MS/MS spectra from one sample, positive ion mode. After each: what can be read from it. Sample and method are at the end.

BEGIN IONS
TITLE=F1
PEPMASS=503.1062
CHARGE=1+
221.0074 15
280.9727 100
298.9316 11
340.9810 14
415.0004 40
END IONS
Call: Reads as siloxane background ion. This scan alone may not settle the call. (p = 0.93). Eluted at 1153 s.

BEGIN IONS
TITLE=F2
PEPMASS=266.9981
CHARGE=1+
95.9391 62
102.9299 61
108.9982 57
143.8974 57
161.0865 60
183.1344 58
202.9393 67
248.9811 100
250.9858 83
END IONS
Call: Reads as inorganic or metal-containing ion. (p = 0.65). Eluted at 1154 s.

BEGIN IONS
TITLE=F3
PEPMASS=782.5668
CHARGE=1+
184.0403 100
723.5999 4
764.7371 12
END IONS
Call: Best ion formula, uncertain: C44H81NO8P+. Eluted at 1156 s.

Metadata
Source given for the study: soil microbial community
MS platform: LTQ Orbitrap Velos Pro
This injection: time: 0 min after wet-up; method: LC-MS/MS positive mode, reversed-phase lipidomics; material: arid grassland soil; treatment: dry soil, no rewetting
Data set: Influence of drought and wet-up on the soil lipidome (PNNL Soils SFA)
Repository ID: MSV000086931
